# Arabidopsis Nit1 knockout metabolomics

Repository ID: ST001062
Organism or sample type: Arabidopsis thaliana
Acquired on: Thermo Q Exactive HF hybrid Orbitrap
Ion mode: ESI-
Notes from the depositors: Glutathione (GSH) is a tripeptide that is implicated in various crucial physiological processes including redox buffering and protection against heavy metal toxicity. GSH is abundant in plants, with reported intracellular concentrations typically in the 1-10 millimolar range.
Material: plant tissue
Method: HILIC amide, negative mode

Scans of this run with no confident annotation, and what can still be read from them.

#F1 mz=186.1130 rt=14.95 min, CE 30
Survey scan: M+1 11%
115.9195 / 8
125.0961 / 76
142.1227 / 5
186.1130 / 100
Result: Tentatively 9-amino-9-oxononanoic acid, NC(=O)CCCCCCCC(=O)O (C9H17NO3, [M-H]-). Likely class: Fatty Acyls. Estimated probability 0.50.
Assigned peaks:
m/z 125.0961 C8H13O- (CH3NO2 lost)
m/z 142.1227 C8H16NO- (CO2 lost)
m/z 186.1130 C9H16NO3- (precursor)
Structure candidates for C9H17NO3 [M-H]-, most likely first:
9-amino-9-oxononanoic acid, NC(=O)CCCCCCCC(=O)O, p=50%
8-amino-2-methyl-8-oxooctanoic acid, CC(CCCCCC(N)=O)C(=O)O, p=4%
other, p=46%

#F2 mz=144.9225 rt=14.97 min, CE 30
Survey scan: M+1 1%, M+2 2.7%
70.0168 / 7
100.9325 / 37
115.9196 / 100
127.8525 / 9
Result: Reads as inorganic or metal-containing ion. Estimated probability 0.65.

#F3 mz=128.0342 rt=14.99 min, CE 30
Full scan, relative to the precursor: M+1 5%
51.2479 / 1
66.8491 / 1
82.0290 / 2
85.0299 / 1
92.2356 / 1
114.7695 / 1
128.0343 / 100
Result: Composition C5H6NO3-; not identified further.

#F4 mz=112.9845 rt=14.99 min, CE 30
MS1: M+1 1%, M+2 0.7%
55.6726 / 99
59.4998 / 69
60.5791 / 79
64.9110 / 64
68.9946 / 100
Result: Composition C2F3O2-; not identified further. This scan alone may not settle the call. Some main peaks are unassigned, so the spectrum may be mixed.

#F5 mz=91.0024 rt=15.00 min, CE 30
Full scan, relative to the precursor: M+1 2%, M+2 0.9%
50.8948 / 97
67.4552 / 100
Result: Reads as inorganic or metal-containing ion. This scan alone may not settle the call. Estimated probability 0.78.

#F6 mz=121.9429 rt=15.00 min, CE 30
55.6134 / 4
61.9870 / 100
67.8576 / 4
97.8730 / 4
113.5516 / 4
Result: Reads as inorganic or metal-containing ion. This scan alone may not settle the call. Estimated probability 0.78.
